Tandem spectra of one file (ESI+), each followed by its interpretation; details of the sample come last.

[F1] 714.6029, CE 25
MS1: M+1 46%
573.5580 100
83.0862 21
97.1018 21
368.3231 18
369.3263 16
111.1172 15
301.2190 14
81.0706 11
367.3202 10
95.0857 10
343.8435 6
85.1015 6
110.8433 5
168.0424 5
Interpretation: The ion is C45H80NO5+. This scan alone may not settle the call. Retention time: 11.6 min.

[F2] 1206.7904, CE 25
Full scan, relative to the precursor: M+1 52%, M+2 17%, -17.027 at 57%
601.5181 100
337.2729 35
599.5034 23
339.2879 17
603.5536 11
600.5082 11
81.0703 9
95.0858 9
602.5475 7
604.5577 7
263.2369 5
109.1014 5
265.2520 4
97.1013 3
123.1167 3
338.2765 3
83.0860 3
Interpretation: Tentative composition C63H118NO16P2+. Much of the strong signal is not assigned to this ion. Retention time: 11.7 min.

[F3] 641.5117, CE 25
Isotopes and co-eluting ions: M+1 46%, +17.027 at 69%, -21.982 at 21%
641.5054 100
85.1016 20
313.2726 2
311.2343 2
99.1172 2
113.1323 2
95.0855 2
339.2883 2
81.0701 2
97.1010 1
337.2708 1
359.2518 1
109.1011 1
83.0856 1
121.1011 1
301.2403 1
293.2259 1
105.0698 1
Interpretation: Small ions: 121.1011 C9H13+, 113.1323 C8H17+, 109.1011 C8H13+, 99.1172 C7H15+, 97.1010 C7H13+, 95.0855 C7H11+, 85.1016 C6H13+, 83.0856 C6H11+, 81.0701 C6H9+. Retention time: 11.7 min.

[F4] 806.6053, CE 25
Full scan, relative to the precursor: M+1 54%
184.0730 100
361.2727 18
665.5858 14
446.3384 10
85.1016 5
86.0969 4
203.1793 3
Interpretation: Tentative composition C47H85NO7P+. Estimated probability 0.89. Retention time: 11.7 min.
Assigned peaks: 85.1016 C6H13+; 86.0969 C5H12N+; 184.0730 C5H15NO4P+; 361.2727 C23H37O3+; 446.3384 C24H49NO4P+

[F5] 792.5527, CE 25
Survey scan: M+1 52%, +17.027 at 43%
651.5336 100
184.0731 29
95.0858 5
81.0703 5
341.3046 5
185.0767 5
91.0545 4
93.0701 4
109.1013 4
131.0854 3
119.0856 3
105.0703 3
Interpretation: The ion is C45H79NO8P+. Retention time: 11.7 min.

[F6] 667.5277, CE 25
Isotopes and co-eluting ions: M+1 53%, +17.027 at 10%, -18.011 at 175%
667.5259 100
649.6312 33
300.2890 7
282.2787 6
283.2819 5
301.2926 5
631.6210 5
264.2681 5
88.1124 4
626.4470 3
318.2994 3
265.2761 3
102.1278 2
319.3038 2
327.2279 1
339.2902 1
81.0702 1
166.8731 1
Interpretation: Tentative composition C41H72NaO5+. This scan alone may not settle the call. Retention time: 11.7 min.

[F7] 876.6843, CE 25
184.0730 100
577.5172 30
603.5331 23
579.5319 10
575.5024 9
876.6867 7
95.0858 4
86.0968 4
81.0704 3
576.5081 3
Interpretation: Tentative composition C52H95NO7P+. Estimated probability 0.62. The spectrum may be mixed. Retention time: 11.8 min.
Assigned peaks: 86.0968 C5H12N+; 95.0858 C7H11+; 184.0730 C5H15NO4P+; 575.5024 C37H67O4+; 603.5331 C39H71O4+; 876.6867 precursor

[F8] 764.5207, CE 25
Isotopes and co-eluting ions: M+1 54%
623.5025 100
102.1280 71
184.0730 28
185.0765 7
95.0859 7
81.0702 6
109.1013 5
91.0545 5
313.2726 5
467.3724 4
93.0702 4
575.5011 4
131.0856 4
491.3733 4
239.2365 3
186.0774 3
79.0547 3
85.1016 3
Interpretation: The ion is C43H75NO8P+. Retention time: 11.8 min.

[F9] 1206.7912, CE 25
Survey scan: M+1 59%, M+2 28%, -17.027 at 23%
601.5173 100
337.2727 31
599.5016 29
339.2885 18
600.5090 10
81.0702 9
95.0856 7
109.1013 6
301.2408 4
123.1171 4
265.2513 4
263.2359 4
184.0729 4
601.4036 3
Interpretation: Tentative composition C63H118NO16P2+. Much of the strong signal is not assigned to this ion. Retention time: 11.8 min.

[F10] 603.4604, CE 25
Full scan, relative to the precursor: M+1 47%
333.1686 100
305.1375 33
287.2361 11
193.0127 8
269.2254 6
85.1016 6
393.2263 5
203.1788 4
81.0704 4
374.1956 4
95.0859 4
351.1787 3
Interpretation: The ion is C37H63O6+. Retention time: 11.8 min.

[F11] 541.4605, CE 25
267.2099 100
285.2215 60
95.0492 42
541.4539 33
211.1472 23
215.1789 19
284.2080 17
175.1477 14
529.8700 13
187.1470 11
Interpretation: Tentative composition C36H61O3+. This scan alone may not settle the call. Retention time: 11.9 min.

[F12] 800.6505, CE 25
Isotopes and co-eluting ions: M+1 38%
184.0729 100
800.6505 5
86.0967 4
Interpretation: Probably PC O-38:2, C46H90NO7P, as [M+H]+. Estimated probability 0.89. Retention time: 11.9 min.
Assigned peaks: 184.0729 C5H15NO4P+; 800.6505 precursor

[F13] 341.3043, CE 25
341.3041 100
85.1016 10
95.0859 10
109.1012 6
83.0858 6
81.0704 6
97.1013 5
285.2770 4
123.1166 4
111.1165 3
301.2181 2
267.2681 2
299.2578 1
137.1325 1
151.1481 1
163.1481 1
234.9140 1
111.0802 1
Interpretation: Probably MG 18:0, C21H42O4, as [M+H-H2O]+. Estimated probability 0.88. Retention time: 11.9 min.
Assigned peaks: 81.0704 C6H9+; 83.0858 C6H11+; 85.1016 C6H13+; 95.0859 C7H11+; 97.1013 C7H13+; 109.1012 C8H13+; 111.0802 C7H11O+; 111.1165 C8H15+; 123.1166 C9H15+; 137.1325 C10H17+; 151.1481 C11H19+; 163.1481 C12H19+; 267.2681 C18H35O+; 299.2578 C18H35O3+; 341.3041 precursor

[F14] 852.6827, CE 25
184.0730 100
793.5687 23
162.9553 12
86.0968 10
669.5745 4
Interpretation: Ion C50H95NO7P+, likely [M+H]+ of C50H94NO7P; structure open. Estimated probability 0.85. The spectrum may be mixed. Retention time: 11.9 min.
Assigned peaks: 86.0968 C5H12N+; 184.0730 C5H15NO4P+

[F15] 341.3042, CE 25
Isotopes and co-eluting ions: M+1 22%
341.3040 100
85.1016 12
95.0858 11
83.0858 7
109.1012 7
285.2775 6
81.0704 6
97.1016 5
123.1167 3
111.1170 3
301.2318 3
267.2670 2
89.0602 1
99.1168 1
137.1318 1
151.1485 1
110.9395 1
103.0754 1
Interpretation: Probably MG 18:0, C21H42O4, as [M+H-H2O]+. Estimated probability 0.90. Retention time: 12.0 min.
Assigned peaks: 81.0704 C6H9+; 83.0858 C6H11+; 85.1016 C6H13+; 95.0858 C7H11+; 97.1016 C7H13+; 99.1168 C7H15+; 103.0754 C5H11O2+; 109.1012 C8H13+; 111.1170 C8H15+; 123.1167 C9H15+; 137.1318 C10H17+; 151.1485 C11H19+; 341.3040 precursor

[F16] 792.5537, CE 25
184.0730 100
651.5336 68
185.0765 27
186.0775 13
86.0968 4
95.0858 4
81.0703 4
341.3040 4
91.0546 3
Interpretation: Tentative composition C45H79NO8P+. The spectrum may be mixed. Retention time: 12.0 min.

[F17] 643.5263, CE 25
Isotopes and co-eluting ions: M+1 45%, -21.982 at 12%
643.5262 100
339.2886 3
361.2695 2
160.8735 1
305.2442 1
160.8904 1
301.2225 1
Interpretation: Ion C39H72NaO5+, likely [M+Na]+ of C39H72O5; structure open. Retention time: 12.0 min.

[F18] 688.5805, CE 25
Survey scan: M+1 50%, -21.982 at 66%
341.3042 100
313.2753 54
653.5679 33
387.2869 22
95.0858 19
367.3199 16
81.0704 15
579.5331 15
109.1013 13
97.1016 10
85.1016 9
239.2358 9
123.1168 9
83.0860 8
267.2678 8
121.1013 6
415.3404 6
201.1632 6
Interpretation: Small ions: 123.1168 C9H15+, 121.1013 C9H13+, 109.1013 C8H13+, 97.1016 C7H13+, 95.0858 C7H11+, 85.1016 C6H13+, 83.0860 C6H11+, 81.0704 C6H9+. Retention time: 12.0 min.

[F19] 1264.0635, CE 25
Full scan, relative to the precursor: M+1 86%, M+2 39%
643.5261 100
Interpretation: The ion is C78H144NaO10+. Another ion of the same compound would help confirm this. Much of the strong signal is not assigned to this ion. Retention time: 12.1 min.

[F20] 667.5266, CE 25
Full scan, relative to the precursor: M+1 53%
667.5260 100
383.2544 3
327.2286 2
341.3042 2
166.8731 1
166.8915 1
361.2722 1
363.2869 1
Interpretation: Tentative composition C41H72NaO5+. Estimated probability 0.62. Retention time: 12.1 min.
Assigned peaks: 327.2286 C20H32NaO2+; 341.3042 C21H41O3+; 361.2722 C21H38NaO3+; 363.2869 C21H40NaO3+; 667.5260 precursor

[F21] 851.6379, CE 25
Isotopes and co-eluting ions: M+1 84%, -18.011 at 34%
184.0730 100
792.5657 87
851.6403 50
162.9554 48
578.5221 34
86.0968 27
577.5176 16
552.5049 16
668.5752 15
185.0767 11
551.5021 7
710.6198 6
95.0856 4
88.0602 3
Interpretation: Tentative composition C49H89NO8P+. The selected precursor is its M+1 isotope peak. Estimated probability 0.89. Retention time: 12.1 min.

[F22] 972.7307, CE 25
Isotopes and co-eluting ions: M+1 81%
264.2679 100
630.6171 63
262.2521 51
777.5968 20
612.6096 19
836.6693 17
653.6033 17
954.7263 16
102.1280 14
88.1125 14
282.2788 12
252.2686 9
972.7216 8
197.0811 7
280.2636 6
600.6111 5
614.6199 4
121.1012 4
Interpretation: Tentatively the lipid Hex2Cer 42:2;O2 (C54H101NO13, [M+H]+). Estimated probability 0.79. Retention time: 12.1 min.
Assigned peaks: 88.1125 C5H14N+; 102.1280 C6H16N+; 197.0811 C10H13O4+; 252.2686 C17H34N+; 264.2679 C18H34N+; 280.2636 C18H34NO+; 282.2788 C18H36NO+; 600.6111 C41H78NO+; 612.6096 C42H78NO+; 630.6171 C42H80NO2+; 954.7263 C54H100NO12+

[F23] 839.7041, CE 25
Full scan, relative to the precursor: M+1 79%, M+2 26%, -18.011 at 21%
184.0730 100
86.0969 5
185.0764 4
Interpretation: Ion C49H96N2O6P+, likely [M+H]+ of C49H95N2O6P; structure open. Estimated probability 0.84. Retention time: 12.1 min.
Assigned peaks: 86.0969 C5H12N+; 184.0730 C5H15NO4P+

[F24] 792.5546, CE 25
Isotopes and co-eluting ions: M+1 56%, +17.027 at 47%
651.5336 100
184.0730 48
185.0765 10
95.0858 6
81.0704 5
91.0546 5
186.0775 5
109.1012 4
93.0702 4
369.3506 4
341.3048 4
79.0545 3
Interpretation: Tentative composition C45H79NO8P+. Retention time: 12.1 min.

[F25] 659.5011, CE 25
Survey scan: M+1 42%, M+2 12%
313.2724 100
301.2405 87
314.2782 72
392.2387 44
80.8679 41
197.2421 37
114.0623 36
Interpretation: Tentative composition C37H72O7P+. This scan alone may not settle the call. Much of the strong signal is not assigned to this ion. Retention time: 12.2 min.

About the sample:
Source: Mus musculus
MS platform: Thermo Q Exactive Plus Orbitrap
Sample metadata: treatment: 24 h fasting then N-acetylcysteine; method: positive mode, reversed phase C18; material: liver; time: 3 h NAC; genotype: wild type; chromatography: Reversed phase; ACQUITY UPLC CSH C18 (100 x 2.1mm,1.7um)
Data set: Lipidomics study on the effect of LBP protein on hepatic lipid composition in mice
